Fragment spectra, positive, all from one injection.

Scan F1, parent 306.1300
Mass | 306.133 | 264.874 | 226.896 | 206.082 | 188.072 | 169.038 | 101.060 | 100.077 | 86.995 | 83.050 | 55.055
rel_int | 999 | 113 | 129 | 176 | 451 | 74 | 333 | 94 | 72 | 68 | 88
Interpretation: Low-mass fragments fit 101.060 C5H9O2+, 100.077 C5H10NO+, 83.050 C5H7O+, 55.055 C4H7+. No formula scored well. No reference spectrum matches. Observed at 1.2 min.

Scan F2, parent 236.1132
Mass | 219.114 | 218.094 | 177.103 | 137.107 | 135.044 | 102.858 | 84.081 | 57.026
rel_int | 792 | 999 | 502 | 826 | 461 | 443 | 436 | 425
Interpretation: Ion formula probably C9H18NO6+. A better scan would help confirm this. Observed at 1.2 min.

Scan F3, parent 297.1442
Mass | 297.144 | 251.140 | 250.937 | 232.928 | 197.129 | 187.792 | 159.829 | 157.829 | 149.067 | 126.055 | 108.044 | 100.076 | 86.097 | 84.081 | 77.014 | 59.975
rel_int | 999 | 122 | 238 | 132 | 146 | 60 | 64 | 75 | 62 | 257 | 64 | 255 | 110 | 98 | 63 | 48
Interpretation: Ion formula probably C14H21N2O5+. Observed at 1.3 min.
Peak assignments: m/z 297.144 C14H21N2O5+ (precursor); m/z 251.140 C13H19N2O3+ (CH2O2 lost); m/z 197.129 C10H17N2O2+; m/z 126.055 C6H8NO2+; m/z 108.044 C6H6NO+; m/z 100.076 C5H10NO+; m/z 86.097 C5H12N+; m/z 84.081 C5H10N+; m/z 77.014 C4HN2+

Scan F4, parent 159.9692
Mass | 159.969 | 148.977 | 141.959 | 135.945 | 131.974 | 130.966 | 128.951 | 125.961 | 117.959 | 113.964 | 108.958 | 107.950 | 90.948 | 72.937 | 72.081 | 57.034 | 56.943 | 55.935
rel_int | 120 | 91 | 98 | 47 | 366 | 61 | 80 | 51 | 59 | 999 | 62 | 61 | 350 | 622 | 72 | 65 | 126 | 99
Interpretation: Reads as inorganic or metal-containing ion. Observed at 1.3 min.

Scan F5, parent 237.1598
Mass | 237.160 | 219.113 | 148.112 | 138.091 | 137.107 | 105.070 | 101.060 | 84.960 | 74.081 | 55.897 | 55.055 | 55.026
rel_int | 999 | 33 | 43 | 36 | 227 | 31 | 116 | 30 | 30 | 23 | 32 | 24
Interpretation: Ion formula probably C13H21N2O2+. Observed at 1.3 min.
Peak assignments: m/z 237.160 C13H21N2O2+ (precursor); m/z 148.112 C10H14N+ (C3H7NO2 lost); m/z 138.091 C8H12NO+ (C5H9NO lost); m/z 137.107 C8H13N2+; m/z 105.070 C8H9+; m/z 101.060 C5H9O2+; m/z 55.055 C4H7+

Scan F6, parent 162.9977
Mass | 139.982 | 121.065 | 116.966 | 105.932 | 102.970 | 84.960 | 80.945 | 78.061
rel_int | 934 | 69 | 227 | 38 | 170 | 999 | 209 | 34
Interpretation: Reads as inorganic or metal-containing ion. Observed at 1.4 min.

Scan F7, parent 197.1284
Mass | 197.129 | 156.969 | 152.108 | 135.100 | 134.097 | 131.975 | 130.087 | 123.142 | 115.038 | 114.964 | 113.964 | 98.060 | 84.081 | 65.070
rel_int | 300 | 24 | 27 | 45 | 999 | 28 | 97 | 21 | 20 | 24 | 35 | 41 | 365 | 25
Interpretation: Likely alpha-Amino-1H-pyrrole-1-hexanoic acid, NC(CCCCn1cccc1)C(=O)O (C10H16N2O2, [M+H]+). Likely class: Carboxylic acids and derivatives. Observed at 1.4 min.
Chance of each structure for C10H16N2O2 [M+H]+: alpha-Amino-1H-pyrrole-1-hexanoic acid, NC(CCCCn1cccc1)C(=O)O (0.71); none of these (0.29)
Peak assignments: m/z 197.129 C10H17N2O2+ (precursor); m/z 134.097 C9H12N+ (CH5NO2 lost); m/z 130.087 C6H12NO2+ from *CCCCC(N)C(=O)O; m/z 98.060 C5H8NO+ (C5H9NO lost); m/z 84.081 C5H10N+

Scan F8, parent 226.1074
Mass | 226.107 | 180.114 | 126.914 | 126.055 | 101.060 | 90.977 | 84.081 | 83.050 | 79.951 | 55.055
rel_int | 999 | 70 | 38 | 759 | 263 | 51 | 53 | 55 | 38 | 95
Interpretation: Ion formula probably C11H16NO4+. Observed at 1.4 min.
Chance of each structure for C11H15NO4 [M+H]+: 5-(3-hydroxy-2-methyl-4-oxo-1-pyridinyl)pentanoic acid, Cc1c(O)c(=O)ccn1CCCCC(=O)O (0.35); none of these (0.65)
Peak assignments: m/z 226.107 C11H16NO4+ (precursor); m/z 126.055 C6H8NO2+; m/z 101.060 C5H9O2+; m/z 84.081 C5H10N+; m/z 83.050 C5H7O+; m/z 55.055 C4H7+

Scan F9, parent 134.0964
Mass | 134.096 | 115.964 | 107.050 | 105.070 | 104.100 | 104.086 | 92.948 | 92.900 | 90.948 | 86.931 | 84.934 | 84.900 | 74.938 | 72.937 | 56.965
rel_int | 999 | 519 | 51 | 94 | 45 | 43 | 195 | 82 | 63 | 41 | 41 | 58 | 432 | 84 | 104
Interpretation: Ion formula probably C9H12N+. Another ion of the same compound would help confirm this. Some main peaks are unassigned, so the spectrum may be mixed. Observed at 1.4 min.

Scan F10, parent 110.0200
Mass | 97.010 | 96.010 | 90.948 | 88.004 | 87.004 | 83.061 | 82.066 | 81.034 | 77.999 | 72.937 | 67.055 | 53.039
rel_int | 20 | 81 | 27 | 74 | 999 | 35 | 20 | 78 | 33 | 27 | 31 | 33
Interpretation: Likely magnesium adduct ion: MgC2H4N3O+. A better scan would help confirm this. Observed at 1.5 min.

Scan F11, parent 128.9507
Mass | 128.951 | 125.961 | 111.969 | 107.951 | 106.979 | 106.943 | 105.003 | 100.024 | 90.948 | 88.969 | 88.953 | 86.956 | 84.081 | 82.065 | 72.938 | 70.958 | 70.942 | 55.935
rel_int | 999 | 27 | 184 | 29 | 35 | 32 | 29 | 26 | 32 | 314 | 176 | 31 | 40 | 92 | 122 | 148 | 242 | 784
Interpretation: Reads as inorganic or metal-containing ion. Observed at 1.5 min.

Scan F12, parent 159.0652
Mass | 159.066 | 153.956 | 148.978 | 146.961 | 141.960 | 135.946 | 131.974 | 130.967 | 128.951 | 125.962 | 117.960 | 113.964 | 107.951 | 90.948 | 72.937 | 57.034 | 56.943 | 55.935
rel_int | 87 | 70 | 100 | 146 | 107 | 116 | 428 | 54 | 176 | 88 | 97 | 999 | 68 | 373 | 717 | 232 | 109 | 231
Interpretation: Ion formula probably C7H11O4+. This spectrum alone may not be enough to confirm it. Some main peaks are unassigned, so the spectrum may be mixed. Observed at 1.6 min.

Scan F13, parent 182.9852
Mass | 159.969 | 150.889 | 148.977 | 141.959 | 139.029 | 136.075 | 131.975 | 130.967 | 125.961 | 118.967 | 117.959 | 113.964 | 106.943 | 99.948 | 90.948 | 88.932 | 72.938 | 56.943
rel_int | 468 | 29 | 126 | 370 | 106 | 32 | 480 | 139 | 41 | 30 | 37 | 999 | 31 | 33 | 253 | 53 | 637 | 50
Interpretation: Reads as inorganic or metal-containing ion. Observed at 1.6 min.

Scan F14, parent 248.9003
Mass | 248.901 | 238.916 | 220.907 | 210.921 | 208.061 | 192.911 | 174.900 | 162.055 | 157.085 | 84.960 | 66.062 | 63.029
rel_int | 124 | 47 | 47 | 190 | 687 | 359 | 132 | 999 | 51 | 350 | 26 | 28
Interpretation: Reads as inorganic or metal-containing ion. A better scan would help confirm this. Observed at 1.6 min.

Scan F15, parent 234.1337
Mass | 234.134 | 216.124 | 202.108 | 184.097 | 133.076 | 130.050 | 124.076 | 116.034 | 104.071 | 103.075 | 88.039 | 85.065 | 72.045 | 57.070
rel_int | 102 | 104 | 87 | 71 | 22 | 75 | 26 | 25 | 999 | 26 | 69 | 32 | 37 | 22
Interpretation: Tentatively Methyl pantothenate, COC(=O)CCNC(=O)C(O)C(C)(C)CO (C10H19NO5, [M+H]+). Likely class: Carboxylic acids and derivatives. Observed at 1.6 min.
Chance of each structure for C10H19NO5 [M+H]+: Methyl pantothenate, COC(=O)CCNC(=O)C(O)C(C)(C)CO (0.64); none of these (0.36)
Peak assignments: m/z 234.134 C10H20NO5+ (precursor); m/z 216.124 C10H18NO4+ (H2O lost); m/z 202.108 C9H16NO4+ (CH4O lost); m/z 184.097 C9H14NO3+ (CH6O2 lost); m/z 130.050 C5H8NO3+; m/z 104.071 C4H10NO2+; m/z 88.039 C3H6NO2+

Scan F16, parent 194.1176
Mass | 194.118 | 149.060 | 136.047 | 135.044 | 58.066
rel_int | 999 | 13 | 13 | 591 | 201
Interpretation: [M]+ of C11H16NO2; a weak lead is (4-carboxyphenyl)methyl-trimethylazanium, C[N+](C)(C)Cc1ccc(C(=O)O)cc1 or something close to it. Observed at 1.6 min.
Chance of each structure for C11H16NO2 [M]+: (4-carboxyphenyl)methyl-trimethylazanium, C[N+](C)(C)Cc1ccc(C(=O)O)cc1 (0.48); (3-carboxyphenyl)methyl-trimethylazanium, C[N+](C)(C)Cc1cccc(C(=O)O)c1 (0.06); none of these (0.46)
Peak assignments: m/z 194.118 C11H16NO2+ (precursor); m/z 135.044 C8H7O2+ (C3H9N lost); m/z 58.066 C3H8N+

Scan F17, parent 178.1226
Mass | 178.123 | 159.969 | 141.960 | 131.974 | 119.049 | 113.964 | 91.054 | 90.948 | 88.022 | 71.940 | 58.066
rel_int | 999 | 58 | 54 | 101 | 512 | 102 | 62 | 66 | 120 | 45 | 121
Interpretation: The ion is C11H16NO+. A better scan would help confirm this. Observed at 1.6 min.
Chance of each structure for C11H16NO [M]+: (2-formylphenyl)methyl-trimethylazanium, C[N+](C)(C)Cc1ccccc1C=O (0.30); (3-formylphenyl)methyl-trimethylazanium, C[N+](C)(C)Cc1cccc(C=O)c1 (0.25); trimethyl(phenacyl)azanium, C[N+](C)(C)CC(=O)c1ccccc1 (0.09); (4-formylphenyl)methyl-trimethylazanium, C[N+](C)(C)Cc1ccc(C=O)cc1 (0.07); none of these (0.29)
Peak assignments: m/z 178.123 C11H16NO+ (precursor); m/z 119.049 C8H7O+ (C3H9N lost); m/z 91.054 C7H7+ (C4H9NO lost); m/z 58.066 C3H8N+

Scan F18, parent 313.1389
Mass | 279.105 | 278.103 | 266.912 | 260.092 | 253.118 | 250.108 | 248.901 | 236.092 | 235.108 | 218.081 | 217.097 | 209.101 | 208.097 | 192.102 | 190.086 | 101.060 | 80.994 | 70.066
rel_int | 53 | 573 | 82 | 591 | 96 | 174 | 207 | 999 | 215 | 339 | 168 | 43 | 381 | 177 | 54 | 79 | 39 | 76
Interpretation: C14H21N2O6+; most likely C14H20N2O6 as [M+H]+. No structure assigned. Observed at 1.7 min.
Peak assignments: m/z 278.103 C14H16NO5+ (H2O + NH3 lost); m/z 260.092 C14H14NO4+ (2 H2O + NH3 lost); m/z 253.118 C12H17N2O4+ (C2H4O2 lost); m/z 250.108 C13H16NO4+ (CH5NO2 lost); m/z 236.092 C12H14NO4+ (C2H7NO2 lost); m/z 235.108 C12H15N2O3+ (C2H6O3 lost); m/z 218.081 C12H12NO3+ (C2H9NO3 lost); m/z 217.097 C12H13N2O2+ (C2H8O4 lost); m/z 208.097 C11H14NO3+; m/z 192.102 C11H14NO2+; m/z 190.086 C11H12NO2+; m/z 101.060 C5H9O2+; m/z 70.066 C4H8N+

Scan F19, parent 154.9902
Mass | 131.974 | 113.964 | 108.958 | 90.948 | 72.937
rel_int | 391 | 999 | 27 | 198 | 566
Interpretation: Reads as inorganic or metal-containing ion. Observed at 1.7 min.

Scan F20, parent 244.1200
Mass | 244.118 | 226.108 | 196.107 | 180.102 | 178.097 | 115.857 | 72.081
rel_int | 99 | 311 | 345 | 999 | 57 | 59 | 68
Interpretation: C11H18NO5+; most likely C11H17NO5 as [M+H]+. No structure assigned. Observed at 1.8 min.
Peak assignments: m/z 244.118 C11H18NO5+ (precursor); m/z 226.108 C11H16NO4+ (H2O lost); m/z 180.102 C10H14NO2+ (CH2O2 + H2O lost); m/z 72.081 C4H10N+

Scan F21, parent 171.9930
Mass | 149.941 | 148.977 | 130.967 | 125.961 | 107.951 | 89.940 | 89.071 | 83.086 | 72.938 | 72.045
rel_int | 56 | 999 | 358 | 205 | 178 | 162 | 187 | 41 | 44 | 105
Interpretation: Reads as inorganic or metal-containing ion. Observed at 1.9 min.

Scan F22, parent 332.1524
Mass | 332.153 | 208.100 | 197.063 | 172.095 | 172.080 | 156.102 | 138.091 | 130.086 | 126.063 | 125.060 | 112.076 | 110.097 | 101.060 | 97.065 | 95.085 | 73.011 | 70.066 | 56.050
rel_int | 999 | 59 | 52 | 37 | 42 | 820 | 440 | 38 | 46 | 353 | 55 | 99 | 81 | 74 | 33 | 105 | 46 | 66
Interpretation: Ion formula probably C15H26NO5S+. Observed at 1.9 min.
Peak assignments: m/z 332.153 C15H26NO5S+ (precursor); m/z 208.100 C8H18NO3S+; m/z 197.063 C10H13O2S+; m/z 172.080 C8H14NOS+; m/z 156.102 C8H14NO2+; m/z 138.091 C8H12NO+; m/z 130.086 C6H12NO2+; m/z 125.060 C7H9O2+; m/z 112.076 C6H10NO+; m/z 110.097 C7H12N+; m/z 101.060 C5H9O2+; m/z 97.065 C6H9O+; m/z 95.085 C7H11+; m/z 73.011 C3H5S+; m/z 70.066 C4H8N+; m/z 56.050 C3H6N+

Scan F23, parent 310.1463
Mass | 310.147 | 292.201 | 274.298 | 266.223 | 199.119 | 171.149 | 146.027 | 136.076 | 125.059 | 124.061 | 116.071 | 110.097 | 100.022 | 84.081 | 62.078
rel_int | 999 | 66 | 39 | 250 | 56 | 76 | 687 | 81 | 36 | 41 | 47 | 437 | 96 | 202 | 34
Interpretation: Ion formula probably C16H24NO3S+. A better scan would help confirm this. Observed at 1.9 min.
Chance of each structure for C16H23NO3S [M+H]+: CCC(C)(C)c1ccc(OCC2NC(C(=O)O)CS2)cc1 (0.17); Cc1ccc(C(C)(C)C)c(OCC2NC(C(=O)O)CS2)c1 (0.03); none of these (0.80)
Peak assignments: m/z 310.147 C16H24NO3S+ (precursor); m/z 146.027 C5H8NO2S+; m/z 136.076 C8H10NO+; m/z 116.071 C5H10NO2+; m/z 110.097 C7H12N+; m/z 100.022 C4H6NS+; m/z 84.081 C5H10N+

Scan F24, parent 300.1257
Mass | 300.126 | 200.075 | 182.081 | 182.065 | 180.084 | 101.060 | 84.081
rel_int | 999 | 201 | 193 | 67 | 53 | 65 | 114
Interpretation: Ion formula probably C14H22NO4S+. Observed at 2.0 min.
Chance of each structure for C14H21NO4S [M+H]+: CC(C)(C)OC(=O)Nc1cc(C(C)(C)C)sc1C(=O)O (0.14); none of these (0.86)
Peak assignments: m/z 300.126 C14H22NO4S+ (precursor); m/z 200.075 C9H14NO2S+; m/z 182.081 C9H12NO3+; m/z 182.065 C9H12NOS+; m/z 180.084 C10H14NS+; m/z 101.060 C5H9O2+; m/z 84.081 C5H10N+

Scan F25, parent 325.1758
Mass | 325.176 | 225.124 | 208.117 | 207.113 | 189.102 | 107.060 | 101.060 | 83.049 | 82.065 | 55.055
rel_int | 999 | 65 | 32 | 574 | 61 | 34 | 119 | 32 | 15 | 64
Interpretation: Ion formula probably C16H25N2O5+. A better scan would help confirm this. Observed at 2.0 min.
Peak assignments: m/z 325.176 C16H25N2O5+ (precursor); m/z 225.124 C11H17N2O3+; m/z 207.113 C11H15N2O2+; m/z 189.102 C11H13N2O+; m/z 107.060 C6H7N2+; m/z 101.060 C5H9O2+; m/z 83.049 C5H7O+; m/z 55.055 C4H7+

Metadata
Species: Rattus norvegicus
Mass spectrometer: Q Exactive
Preparation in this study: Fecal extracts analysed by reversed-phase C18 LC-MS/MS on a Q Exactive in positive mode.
Treatment: control diet
Material: feces
Data set: ONR Primary - Rat - fecal
